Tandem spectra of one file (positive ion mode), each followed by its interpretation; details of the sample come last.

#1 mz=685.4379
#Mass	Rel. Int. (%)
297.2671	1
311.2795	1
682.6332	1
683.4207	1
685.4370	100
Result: Ion formula C42H63NaO4P+; adduct and structure open. Another ion of the same compound would help confirm this. RT 494 s.

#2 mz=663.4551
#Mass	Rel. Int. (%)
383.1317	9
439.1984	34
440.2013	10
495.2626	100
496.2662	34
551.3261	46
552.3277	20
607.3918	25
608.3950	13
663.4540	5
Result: Ion formula C42H64O4P+; adduct and structure open. A better scan would help confirm this. RT 499 s.

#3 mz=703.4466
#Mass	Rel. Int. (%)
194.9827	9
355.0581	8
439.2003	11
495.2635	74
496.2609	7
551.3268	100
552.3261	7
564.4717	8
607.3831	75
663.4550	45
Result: Ion formula probably C42H65NaO5P+. RT 513 s.
Assigned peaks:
  m/z 194.9827 C6H5NaO4P+
  m/z 439.2003 C24H33NaO4P+
  m/z 495.2635 C28H41NaO4P+
  m/z 663.4550 C42H64O4P+ loss of HNaO

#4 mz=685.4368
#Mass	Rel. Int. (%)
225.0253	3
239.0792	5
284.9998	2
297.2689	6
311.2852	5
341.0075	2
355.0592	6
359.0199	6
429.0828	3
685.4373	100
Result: Ion formula probably C42H63NaO4P+. Another ion of the same compound would help confirm this. RT 528 s.

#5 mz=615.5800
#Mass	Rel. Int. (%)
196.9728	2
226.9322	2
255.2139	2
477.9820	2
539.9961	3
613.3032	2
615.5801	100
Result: Ion formula probably C38H76N2NaO2+. A better scan would help confirm this. RT 532 s.

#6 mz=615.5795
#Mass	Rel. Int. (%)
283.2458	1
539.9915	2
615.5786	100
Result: Likely inorganic or metal-containing ion. A better scan would help confirm this. RT 534 s.

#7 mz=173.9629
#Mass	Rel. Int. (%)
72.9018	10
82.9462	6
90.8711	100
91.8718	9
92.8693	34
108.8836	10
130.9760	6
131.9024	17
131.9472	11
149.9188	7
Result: Likely inorganic or metal-containing ion. RT 566 s.

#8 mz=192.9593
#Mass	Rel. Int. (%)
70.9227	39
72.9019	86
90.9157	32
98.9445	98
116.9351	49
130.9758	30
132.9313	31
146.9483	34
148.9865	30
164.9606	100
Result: Likely inorganic or metal-containing ion. RT 570 s.

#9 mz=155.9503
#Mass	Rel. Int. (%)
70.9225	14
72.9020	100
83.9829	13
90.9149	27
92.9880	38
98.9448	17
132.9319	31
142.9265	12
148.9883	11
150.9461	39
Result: Likely inorganic or metal-containing ion. RT 573 s.

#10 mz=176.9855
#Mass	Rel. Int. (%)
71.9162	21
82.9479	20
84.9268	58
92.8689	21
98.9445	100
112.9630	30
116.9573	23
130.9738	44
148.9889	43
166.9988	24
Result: Likely inorganic or metal-containing ion. RT 574 s.

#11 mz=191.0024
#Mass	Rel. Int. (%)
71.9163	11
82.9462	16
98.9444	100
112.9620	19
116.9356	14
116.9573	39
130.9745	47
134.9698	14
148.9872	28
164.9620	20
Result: Likely inorganic or metal-containing ion. RT 574 s.

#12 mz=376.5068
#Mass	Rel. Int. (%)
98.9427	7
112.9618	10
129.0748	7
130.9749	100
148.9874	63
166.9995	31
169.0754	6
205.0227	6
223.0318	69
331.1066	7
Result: Likely inorganic or metal-containing ion. A better scan would help confirm this. RT 576 s.

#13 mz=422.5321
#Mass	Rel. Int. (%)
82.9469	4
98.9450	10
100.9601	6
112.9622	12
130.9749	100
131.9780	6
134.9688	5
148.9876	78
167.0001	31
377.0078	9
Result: Likely inorganic or metal-containing ion. RT 576 s.

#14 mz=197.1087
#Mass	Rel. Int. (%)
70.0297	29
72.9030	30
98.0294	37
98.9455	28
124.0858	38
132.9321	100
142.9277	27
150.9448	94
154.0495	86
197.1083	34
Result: Likely inorganic or metal-containing ion. A better scan would help confirm this. RT 582 s.

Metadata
Organism: Micrococcus sp.
Instrument: impact HD
Study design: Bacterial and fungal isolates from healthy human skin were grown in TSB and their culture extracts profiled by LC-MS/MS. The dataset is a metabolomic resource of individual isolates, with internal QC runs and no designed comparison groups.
Extract: SPE HLB, 100% MeOH elution
Setting: human skin isolate
Medium: TSB
Material: culture extract of skin isolate
Dataset: Human Skin Microbiome Isolates
